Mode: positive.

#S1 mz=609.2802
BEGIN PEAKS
moz = 195.120, ab = 19
moz = 236.184, ab = 8, label = C11H26NO4+
moz = 365.195, ab = 8
moz = 366.198, ab = 12
moz = 368.256, ab = 9, label = C24H34NO2+
moz = 369.242, ab = 8, label = C24H33O3+
moz = 397.234, ab = 74
moz = 398.256, ab = 100
moz = 436.189, ab = 9
moz = 437.228, ab = 13
moz = 448.229, ab = 79
moz = 449.240, ab = 96
moz = 577.417, ab = 10
moz = 578.419, ab = 35
END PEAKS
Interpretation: Best ion formula, uncertain: C33H41N2O9+. A better scan would help confirm this. Estimated probability 0.88. Elutes at 44.5 min. Collision energy 35.

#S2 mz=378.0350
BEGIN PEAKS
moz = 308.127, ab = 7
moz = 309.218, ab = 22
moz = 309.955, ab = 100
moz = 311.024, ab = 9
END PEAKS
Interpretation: Likely inorganic or metal-containing ion. A better scan would help confirm this. Estimated probability 0.78. Elutes at 44.5 min. Collision energy 35.

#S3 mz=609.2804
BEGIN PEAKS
moz = 195.156, ab = 20
moz = 236.158, ab = 8
moz = 365.247, ab = 9
moz = 366.279, ab = 13, label = C25H36NO+
moz = 368.182, ab = 7
moz = 369.287, ab = 13
moz = 397.251, ab = 62
moz = 398.262, ab = 96
moz = 436.265, ab = 10
moz = 437.264, ab = 10
moz = 448.203, ab = 65
moz = 449.221, ab = 100
moz = 577.332, ab = 8
moz = 578.346, ab = 37
END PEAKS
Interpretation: Tentatively Reserpine, COC(=O)C1C2CC3c4[nH]c5cc(OC)ccc5c4CCN3CC2CC(OC(=O)c2cc(OC)c(OC)c(OC)c2)C1OC (C33H40N2O9, [M+H]+). A better scan would help confirm this. Estimated probability 0.52. Elutes at 44.5 min. Collision energy 35.
Possible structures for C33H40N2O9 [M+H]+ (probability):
52% Reserpine, COC(=O)C1C2CC3c4[nH]c5cc(OC)ccc5c4CCN3CC2CC(OC(=O)c2cc(OC)c(OC)c(OC)c2)C1OC
6% Methoserpidine, COC(=O)C1C2CC3c4[nH]c5ccc(OC)cc5c4CCN3CC2CC(OC(=O)c2cc(OC)c(OC)c(OC)c2)C1OC
42% other

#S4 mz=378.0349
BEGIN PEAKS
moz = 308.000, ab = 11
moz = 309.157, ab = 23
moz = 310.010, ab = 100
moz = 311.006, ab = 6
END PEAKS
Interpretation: Likely inorganic or metal-containing ion. A better scan would help confirm this. Estimated probability 0.78. Elutes at 44.5 min. Collision energy 35.

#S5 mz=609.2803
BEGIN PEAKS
moz = 195.061, ab = 17, label = C5H11N2O6+
moz = 236.196, ab = 6
moz = 365.261, ab = 9, label = C24H33N2O+
moz = 366.250, ab = 13
moz = 368.192, ab = 8, label = C15H30NO9+
moz = 369.275, ab = 8
moz = 397.248, ab = 65, label = C24H33N2O3+
moz = 398.205, ab = 100
moz = 436.242, ab = 10
moz = 437.158, ab = 12
moz = 448.198, ab = 73, label = C23H30NO8+ loss of C10H11NO
moz = 449.230, ab = 95
moz = 577.458, ab = 8
moz = 578.320, ab = 32
END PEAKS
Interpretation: Tentatively Reserpine, COC(=O)C1C2CC3c4[nH]c5cc(OC)ccc5c4CCN3CC2CC(OC(=O)c2cc(OC)c(OC)c(OC)c2)C1OC (C33H40N2O9, [M+H]+). Estimated probability 0.62. Elutes at 44.5 min. Collision energy 35.
Possible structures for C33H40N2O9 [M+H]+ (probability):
62% Reserpine, COC(=O)C1C2CC3c4[nH]c5cc(OC)ccc5c4CCN3CC2CC(OC(=O)c2cc(OC)c(OC)c(OC)c2)C1OC
38% other

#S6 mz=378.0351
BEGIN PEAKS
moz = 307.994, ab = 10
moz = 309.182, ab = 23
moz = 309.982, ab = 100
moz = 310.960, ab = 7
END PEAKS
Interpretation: Likely inorganic or metal-containing ion. A better scan would help confirm this. Estimated probability 0.78. Elutes at 44.5 min. Collision energy 35.

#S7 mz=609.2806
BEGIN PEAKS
moz = 195.098, ab = 22, label = C6H15N2O5+
moz = 236.147, ab = 9, label = C10H22NO5+
moz = 365.253, ab = 11
moz = 366.268, ab = 14
moz = 368.208, ab = 10, label = C19H30NO6+
moz = 369.285, ab = 9
moz = 397.261, ab = 83
moz = 398.256, ab = 97
moz = 436.267, ab = 14
moz = 437.309, ab = 14
moz = 448.179, ab = 94, label = C26H26NO6+ loss of C7H15NO3
moz = 449.200, ab = 100
moz = 577.262, ab = 10
moz = 578.266, ab = 36
END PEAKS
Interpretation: Tentatively Reserpine, COC(=O)C1C2CC3c4[nH]c5cc(OC)ccc5c4CCN3CC2CC(OC(=O)c2cc(OC)c(OC)c(OC)c2)C1OC (C33H40N2O9, [M+H]+). A better scan would help confirm this. Estimated probability 0.52. Elutes at 44.6 min. Collision energy 35.
Possible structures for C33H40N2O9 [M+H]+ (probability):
52% Reserpine, COC(=O)C1C2CC3c4[nH]c5cc(OC)ccc5c4CCN3CC2CC(OC(=O)c2cc(OC)c(OC)c(OC)c2)C1OC
6% Methoserpidine, COC(=O)C1C2CC3c4[nH]c5ccc(OC)cc5c4CCN3CC2CC(OC(=O)c2cc(OC)c(OC)c(OC)c2)C1OC
42% other

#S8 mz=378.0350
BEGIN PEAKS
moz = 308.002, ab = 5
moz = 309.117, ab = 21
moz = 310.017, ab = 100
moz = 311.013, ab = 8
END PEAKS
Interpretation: Likely inorganic or metal-containing ion. A better scan would help confirm this. Estimated probability 0.78. Elutes at 44.6 min. Collision energy 35.

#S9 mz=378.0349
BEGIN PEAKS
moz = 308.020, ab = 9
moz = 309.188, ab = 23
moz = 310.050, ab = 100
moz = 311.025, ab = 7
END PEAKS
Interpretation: Likely inorganic or metal-containing ion. A better scan would help confirm this. Estimated probability 0.78. Elutes at 44.6 min. Collision energy 35.

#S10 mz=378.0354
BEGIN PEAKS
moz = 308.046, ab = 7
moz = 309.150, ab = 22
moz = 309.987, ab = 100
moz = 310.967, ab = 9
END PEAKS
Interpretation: Likely inorganic or metal-containing ion. Estimated probability 0.80. Elutes at 44.6 min. Collision energy 35.

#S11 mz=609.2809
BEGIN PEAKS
moz = 195.030, ab = 18, label = C9H7O5+
moz = 236.172, ab = 8
moz = 365.216, ab = 10, label = C17H33O8+
moz = 366.249, ab = 11
moz = 368.232, ab = 9
moz = 369.284, ab = 8
moz = 397.238, ab = 62, label = C25H33O4+
moz = 398.251, ab = 100
moz = 436.157, ab = 10, label = C21H26NO9+ loss of C12H15N
moz = 437.173, ab = 12, label = C24H25N2O6+ loss of C9H16O3
moz = 448.247, ab = 75, label = C28H34NO4+ loss of C5H7NO5
moz = 449.267, ab = 88
moz = 577.448, ab = 10
moz = 578.388, ab = 32
END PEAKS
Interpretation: Best ion formula, uncertain: C33H41N2O9+. A better scan would help confirm this. Estimated probability 0.88. Elutes at 44.7 min. Collision energy 35.

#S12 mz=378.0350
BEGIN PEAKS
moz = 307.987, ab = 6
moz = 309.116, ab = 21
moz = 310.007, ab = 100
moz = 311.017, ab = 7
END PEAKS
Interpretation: Likely inorganic or metal-containing ion. A better scan would help confirm this. Estimated probability 0.78. Elutes at 44.7 min. Collision energy 35.

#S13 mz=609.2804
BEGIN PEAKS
moz = 195.113, ab = 17, label = C10H15N2O2+
moz = 236.198, ab = 7
moz = 365.247, ab = 10, label = C25H33O2+
moz = 366.205, ab = 13, label = C23H28NO3+
moz = 368.356, ab = 8
moz = 369.336, ab = 8
moz = 397.262, ab = 65
moz = 398.279, ab = 100
moz = 436.204, ab = 10
moz = 437.216, ab = 13, label = C23H33O8+ loss of C10H8N2O
moz = 448.247, ab = 70, label = C28H34NO4+ loss of C5H7NO5
moz = 449.239, ab = 98
moz = 577.421, ab = 9
moz = 578.317, ab = 31
END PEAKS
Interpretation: Best ion formula, uncertain: C33H41N2O9+. A better scan would help confirm this. Estimated probability 0.88. Elutes at 44.7 min. Collision energy 35.

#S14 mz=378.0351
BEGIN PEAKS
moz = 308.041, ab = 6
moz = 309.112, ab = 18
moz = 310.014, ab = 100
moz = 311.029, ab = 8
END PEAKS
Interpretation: Likely inorganic or metal-containing ion. A better scan would help confirm this. Estimated probability 0.78. Elutes at 44.7 min. Collision energy 35.

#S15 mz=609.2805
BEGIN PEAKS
moz = 195.065, ab = 17, label = C10H11O4+
moz = 236.155, ab = 8
moz = 365.220, ab = 9
moz = 366.262, ab = 13
moz = 368.213, ab = 8
moz = 369.301, ab = 9
moz = 397.207, ab = 68
moz = 398.278, ab = 100
moz = 436.206, ab = 10
moz = 437.232, ab = 12
moz = 448.212, ab = 79, label = C27H30NO5+ loss of C6H11NO4
moz = 449.186, ab = 98
moz = 577.253, ab = 8, label = C32H37N2O8+ loss of CH4O
moz = 578.250, ab = 36
END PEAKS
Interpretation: Best ion formula, uncertain: C33H41N2O9+. Estimated probability 0.52. Elutes at 44.7 min. Collision energy 35.

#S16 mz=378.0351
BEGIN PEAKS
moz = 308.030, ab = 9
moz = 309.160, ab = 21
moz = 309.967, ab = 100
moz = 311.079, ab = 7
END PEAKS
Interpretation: Likely inorganic or metal-containing ion. A better scan would help confirm this. Estimated probability 0.78. Elutes at 44.7 min. Collision energy 35.

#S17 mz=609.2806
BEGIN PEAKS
moz = 195.058, ab = 16
moz = 236.237, ab = 6, label = C16H30N+
moz = 365.256, ab = 9
moz = 366.235, ab = 12
moz = 368.197, ab = 7
moz = 369.182, ab = 10
moz = 397.250, ab = 54
moz = 398.231, ab = 100, label = C24H32NO4+
moz = 436.314, ab = 10
moz = 437.219, ab = 13, label = C23H33O8+ loss of C10H8N2O
moz = 448.231, ab = 63
moz = 449.327, ab = 93
moz = 577.378, ab = 6
moz = 578.302, ab = 34
END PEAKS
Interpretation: Tentatively Reserpine, COC(=O)C1C2CC3c4[nH]c5cc(OC)ccc5c4CCN3CC2CC(OC(=O)c2cc(OC)c(OC)c(OC)c2)C1OC (C33H40N2O9, [M+H]+). A better scan would help confirm this. Estimated probability 0.52. Elutes at 44.7 min. Collision energy 35.
Possible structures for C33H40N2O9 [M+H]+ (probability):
52% Reserpine, COC(=O)C1C2CC3c4[nH]c5cc(OC)ccc5c4CCN3CC2CC(OC(=O)c2cc(OC)c(OC)c(OC)c2)C1OC
12% Methoserpidine, COC(=O)C1C2CC3c4[nH]c5ccc(OC)cc5c4CCN3CC2CC(OC(=O)c2cc(OC)c(OC)c(OC)c2)C1OC
36% other

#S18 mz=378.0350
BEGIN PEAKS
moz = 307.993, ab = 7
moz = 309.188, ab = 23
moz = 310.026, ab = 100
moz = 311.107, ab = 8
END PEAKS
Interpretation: Likely inorganic or metal-containing ion. A better scan would help confirm this. Estimated probability 0.78. Elutes at 44.8 min. Collision energy 35.

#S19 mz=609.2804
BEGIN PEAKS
moz = 195.079, ab = 19, label = C14H11O+
moz = 196.202, ab = 8
moz = 236.128, ab = 8, label = C13H18NO3+
moz = 365.197, ab = 9, label = C20H29O6+
moz = 366.241, ab = 13, label = C24H32NO2+
moz = 368.166, ab = 8, label = C25H22NO2+
moz = 369.210, ab = 9
moz = 397.207, ab = 65
moz = 398.236, ab = 100
moz = 436.235, ab = 9, label = C23H34NO7+ loss of C10H7NO2
moz = 437.184, ab = 14
moz = 448.239, ab = 77
moz = 449.268, ab = 99
moz = 578.282, ab = 36
END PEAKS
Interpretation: Tentatively Reserpine, COC(=O)C1C2CC3c4[nH]c5cc(OC)ccc5c4CCN3CC2CC(OC(=O)c2cc(OC)c(OC)c(OC)c2)C1OC (C33H40N2O9, [M+H]+). Estimated probability 0.62. Elutes at 44.8 min. Collision energy 35.
Possible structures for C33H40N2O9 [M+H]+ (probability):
62% Reserpine, COC(=O)C1C2CC3c4[nH]c5cc(OC)ccc5c4CCN3CC2CC(OC(=O)c2cc(OC)c(OC)c(OC)c2)C1OC
38% other

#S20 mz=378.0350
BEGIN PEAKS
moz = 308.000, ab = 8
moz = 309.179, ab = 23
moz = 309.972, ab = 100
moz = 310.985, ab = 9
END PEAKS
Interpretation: Likely inorganic or metal-containing ion. A better scan would help confirm this. Estimated probability 0.78. Elutes at 44.8 min. Collision energy 35.

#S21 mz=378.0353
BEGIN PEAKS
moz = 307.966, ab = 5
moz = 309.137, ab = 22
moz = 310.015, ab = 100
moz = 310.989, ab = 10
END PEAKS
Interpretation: Likely inorganic or metal-containing ion. A better scan would help confirm this. Estimated probability 0.78. Elutes at 44.8 min. Collision energy 35.

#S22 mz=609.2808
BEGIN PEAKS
moz = 195.089, ab = 16
moz = 236.116, ab = 8
moz = 365.260, ab = 9, label = C24H33N2O+
moz = 366.277, ab = 13, label = C25H36NO+
moz = 368.205, ab = 9, label = C19H30NO6+
moz = 369.286, ab = 9
moz = 397.217, ab = 61
moz = 398.265, ab = 100
moz = 436.201, ab = 9
moz = 437.277, ab = 12
moz = 448.247, ab = 67, label = C28H34NO4+ loss of C5H7NO5
moz = 449.212, ab = 92, label = C31H29O3+ loss of C2H12N2O6
moz = 577.463, ab = 9
moz = 578.263, ab = 30
END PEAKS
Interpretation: Best ion formula, uncertain: C33H41N2O9+. A better scan would help confirm this. Estimated probability 0.88. Elutes at 44.8 min. Collision energy 35.

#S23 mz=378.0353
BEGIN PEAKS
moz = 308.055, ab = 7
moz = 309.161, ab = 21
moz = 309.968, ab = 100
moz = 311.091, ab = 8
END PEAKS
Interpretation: Likely inorganic or metal-containing ion. A better scan would help confirm this. Estimated probability 0.78. Elutes at 44.9 min. Collision energy 35.

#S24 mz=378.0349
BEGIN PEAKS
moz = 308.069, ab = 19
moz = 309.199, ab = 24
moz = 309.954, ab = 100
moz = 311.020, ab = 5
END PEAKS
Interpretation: Likely inorganic or metal-containing ion. Estimated probability 0.80. Elutes at 44.9 min. Collision energy 35.

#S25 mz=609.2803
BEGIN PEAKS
moz = 195.093, ab = 17, label = C13H11N2+
moz = 196.061, ab = 7, label = C9H10NO4+
moz = 236.169, ab = 8
moz = 365.304, ab = 10
moz = 366.323, ab = 12
moz = 368.163, ab = 9, label = C25H22NO2+
moz = 369.303, ab = 10
moz = 397.240, ab = 65
moz = 398.262, ab = 99
moz = 436.243, ab = 8
moz = 437.246, ab = 12
moz = 448.233, ab = 75, label = C24H34NO7+ loss of C9H7NO2
moz = 449.219, ab = 100
moz = 578.281, ab = 35
END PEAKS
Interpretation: Tentatively Reserpine, COC(=O)C1C2CC3c4[nH]c5cc(OC)ccc5c4CCN3CC2CC(OC(=O)c2cc(OC)c(OC)c(OC)c2)C1OC (C33H40N2O9, [M+H]+). A better scan would help confirm this. Estimated probability 0.52. Elutes at 44.9 min. Collision energy 35.
Possible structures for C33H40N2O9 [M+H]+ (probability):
52% Reserpine, COC(=O)C1C2CC3c4[nH]c5cc(OC)ccc5c4CCN3CC2CC(OC(=O)c2cc(OC)c(OC)c(OC)c2)C1OC
16% Methoserpidine, COC(=O)C1C2CC3c4[nH]c5ccc(OC)cc5c4CCN3CC2CC(OC(=O)c2cc(OC)c(OC)c(OC)c2)C1OC
32% other

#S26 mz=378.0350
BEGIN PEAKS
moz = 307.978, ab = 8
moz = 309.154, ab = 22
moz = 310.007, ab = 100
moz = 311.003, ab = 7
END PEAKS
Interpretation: Likely inorganic or metal-containing ion. A better scan would help confirm this. Estimated probability 0.78. Elutes at 44.9 min. Collision energy 35.

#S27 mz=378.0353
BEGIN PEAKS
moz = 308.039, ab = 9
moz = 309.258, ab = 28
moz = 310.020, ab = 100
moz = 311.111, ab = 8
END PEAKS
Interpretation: Likely inorganic or metal-containing ion. A better scan would help confirm this. Estimated probability 0.78. Elutes at 45.0 min. Collision energy 35.

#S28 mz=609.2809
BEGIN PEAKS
moz = 195.078, ab = 18, label = C9H11N2O3+
moz = 236.115, ab = 9
moz = 365.317, ab = 9
moz = 366.253, ab = 12
moz = 368.168, ab = 6
moz = 369.286, ab = 8
moz = 397.218, ab = 65
moz = 398.220, ab = 100
moz = 436.295, ab = 12
moz = 437.280, ab = 10
moz = 448.199, ab = 69, label = C23H30NO8+ loss of C10H11NO
moz = 449.232, ab = 98
moz = 578.300, ab = 36
moz = 592.165, ab = 6
END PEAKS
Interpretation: Tentatively Reserpine, COC(=O)C1C2CC3c4[nH]c5cc(OC)ccc5c4CCN3CC2CC(OC(=O)c2cc(OC)c(OC)c(OC)c2)C1OC (C33H40N2O9, [M+H]+). A better scan would help confirm this. Estimated probability 0.52. Elutes at 45.0 min. Collision energy 35.
Possible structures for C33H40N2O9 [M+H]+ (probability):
52% Reserpine, COC(=O)C1C2CC3c4[nH]c5cc(OC)ccc5c4CCN3CC2CC(OC(=O)c2cc(OC)c(OC)c(OC)c2)C1OC
16% Methoserpidine, COC(=O)C1C2CC3c4[nH]c5ccc(OC)cc5c4CCN3CC2CC(OC(=O)c2cc(OC)c(OC)c(OC)c2)C1OC
32% other

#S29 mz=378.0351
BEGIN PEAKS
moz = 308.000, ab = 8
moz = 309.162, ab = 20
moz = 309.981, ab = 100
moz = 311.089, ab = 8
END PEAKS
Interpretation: Likely inorganic or metal-containing ion. Estimated probability 0.80. Elutes at 45.0 min. Collision energy 35.

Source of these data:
Listed for the study as a whole: Jatropha curcas, blank sample
Instrument: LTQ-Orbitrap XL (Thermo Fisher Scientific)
This injection: organism: Jatropha curcas; dev stage: stage 2; tissue: fruit; isolate: KDRI2022_SE15_JC0002
Project: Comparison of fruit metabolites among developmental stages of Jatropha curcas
